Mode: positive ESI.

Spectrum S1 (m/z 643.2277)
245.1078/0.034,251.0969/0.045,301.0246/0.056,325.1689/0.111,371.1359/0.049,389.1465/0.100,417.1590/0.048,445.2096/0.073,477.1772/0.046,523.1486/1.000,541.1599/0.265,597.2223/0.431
Losses from the precursor: CH2O2 to 597.2223. Tentative formulas, best first: C27H39N4O12S+ 0.19. RT 6.1 min.

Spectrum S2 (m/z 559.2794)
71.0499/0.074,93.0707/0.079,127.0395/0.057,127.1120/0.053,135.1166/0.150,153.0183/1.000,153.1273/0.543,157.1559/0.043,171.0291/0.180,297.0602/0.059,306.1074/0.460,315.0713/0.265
Low-mass fragments fit 171.0291 C7H7O5+, 153.1273 C10H17O+, 135.1166 C10H15+, 127.1120 C8H15O+, 127.0395 C6H7O3+. RT 6.1 min.

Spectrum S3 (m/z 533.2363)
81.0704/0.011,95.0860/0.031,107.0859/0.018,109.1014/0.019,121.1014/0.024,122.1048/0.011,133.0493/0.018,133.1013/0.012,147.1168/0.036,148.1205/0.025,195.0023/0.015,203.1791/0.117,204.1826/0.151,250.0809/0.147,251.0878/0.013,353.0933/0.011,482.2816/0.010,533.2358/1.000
Ion formula probably C26H38NaO10+. Estimated probability 0.55. RT 6.3 min.
Peaks: 81.0704 = C6H9+; 95.0860 = C7H11+; 107.0859 = C8H11+; 109.1014 = C8H13+; 121.1014 = C9H13+; 133.0493 = C5H9O4+; 133.1013 = C10H13+; 147.1168 = C11H15+; 203.1791 = C15H23+; 250.0809 = C11H15NaO5+•; 533.2358 = precursor

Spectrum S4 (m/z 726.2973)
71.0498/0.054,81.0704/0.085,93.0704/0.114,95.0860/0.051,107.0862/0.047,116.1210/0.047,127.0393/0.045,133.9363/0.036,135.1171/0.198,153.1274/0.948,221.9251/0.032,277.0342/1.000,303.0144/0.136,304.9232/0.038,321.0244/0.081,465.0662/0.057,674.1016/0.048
Ion formula probably C34H48NO16+. Another ion of the same compound would help confirm this. Estimated probability 0.77. RT 6.4 min.
Peaks: 71.0498 = C4H7O+; 81.0704 = C6H9+; 93.0704 = C7H9+; 95.0860 = C7H11+; 107.0862 = C8H11+; 127.0393 = C6H7O3+; 135.1171 = C10H15+; 153.1274 = C10H17O+; 277.0342 = C13H9O7+; 321.0244 = C14H9O9+; 465.0662 = C20H17O13+

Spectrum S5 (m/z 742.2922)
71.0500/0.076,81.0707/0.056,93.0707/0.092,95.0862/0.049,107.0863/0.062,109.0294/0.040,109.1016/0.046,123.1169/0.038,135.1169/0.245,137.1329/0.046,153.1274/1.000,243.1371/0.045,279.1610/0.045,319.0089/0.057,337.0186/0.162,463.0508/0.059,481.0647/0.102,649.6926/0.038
Low-mass fragments fit 153.1274 C10H17O+, 135.1169 C10H15+. RT 6.4 min.

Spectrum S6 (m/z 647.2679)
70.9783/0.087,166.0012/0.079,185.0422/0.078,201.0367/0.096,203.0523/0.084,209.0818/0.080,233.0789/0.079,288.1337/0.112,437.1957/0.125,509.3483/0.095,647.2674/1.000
Ion formula probably C31H44NaO13+. Estimated probability 0.81. RT 6.4 min.
Peaks: 185.0422 = C6H10NaO5+; 201.0367 = C6H10NaO6+; 203.0523 = C6H12NaO6+; 209.0818 = C11H13O4+; 233.0789 = C11H14NaO4+; 288.1337 = C15H21NaO4+•; 647.2674 = precursor
Possible structures for C31H44O13 [M+Na]+ (probability): CC1(C)OC(C)(O)C2(C)C1CC(=O)C1(C)C2CCC(C)(C(OC2OC(CO)C(O)C(O)C2O)c2ccoc2)C12OC2C(=O)O (11%); something else (89%)

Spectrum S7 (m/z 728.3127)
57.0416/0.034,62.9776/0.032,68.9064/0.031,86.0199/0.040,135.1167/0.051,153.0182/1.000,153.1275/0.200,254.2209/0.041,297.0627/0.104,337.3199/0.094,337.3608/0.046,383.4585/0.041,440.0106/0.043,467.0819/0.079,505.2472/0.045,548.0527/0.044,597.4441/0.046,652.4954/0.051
Ion formula probably C34H50NO16+. Estimated probability 0.65. RT 6.4 min.
Peaks: 135.1167 = C10H15+; 153.0182 = C7H5O4+; 153.1275 = C10H17O+; 297.0627 = C16H11NO5+•; 467.0819 = C20H19O13+

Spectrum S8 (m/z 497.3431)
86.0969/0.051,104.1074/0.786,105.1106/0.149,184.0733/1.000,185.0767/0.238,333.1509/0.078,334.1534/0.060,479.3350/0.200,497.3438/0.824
Ion formula C24H51NO7P+; adduct and structure open. Likely class: Glycerophospholipids. The selected precursor is its M+1 isotope peak. Estimated probability 0.98. RT 6.9 min.

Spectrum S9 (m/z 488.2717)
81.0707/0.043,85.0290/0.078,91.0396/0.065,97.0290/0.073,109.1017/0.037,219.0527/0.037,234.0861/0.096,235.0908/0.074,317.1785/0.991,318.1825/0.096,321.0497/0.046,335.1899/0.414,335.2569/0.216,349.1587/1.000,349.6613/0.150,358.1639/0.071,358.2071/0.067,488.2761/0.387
Low-mass fragments fit 97.0290 C5H5O2+, 91.0396 C3H7O3+, 85.0290 C4H5O2+. RT 7.1 min.

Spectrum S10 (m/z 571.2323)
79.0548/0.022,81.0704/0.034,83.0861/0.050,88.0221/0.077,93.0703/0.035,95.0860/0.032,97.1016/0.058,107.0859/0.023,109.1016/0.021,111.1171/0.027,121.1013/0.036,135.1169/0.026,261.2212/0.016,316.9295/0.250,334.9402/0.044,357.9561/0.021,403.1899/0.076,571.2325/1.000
Low-mass fragments fit 135.1169 C10H15+, 121.1013 C9H13+, 111.1171 C8H15+, 109.1016 C8H13+, 107.0859 C8H11+, 97.1016 C7H13+, 95.0860 C7H11+, 93.0703 C7H9+, 83.0861 C6H11+, 81.0704 C6H9+, 79.0548 C6H7+. RT 7.5 min.

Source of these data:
Organism: Sarcococca ruscifolia
Mass spectrometer: Orbitrap Fusion
Study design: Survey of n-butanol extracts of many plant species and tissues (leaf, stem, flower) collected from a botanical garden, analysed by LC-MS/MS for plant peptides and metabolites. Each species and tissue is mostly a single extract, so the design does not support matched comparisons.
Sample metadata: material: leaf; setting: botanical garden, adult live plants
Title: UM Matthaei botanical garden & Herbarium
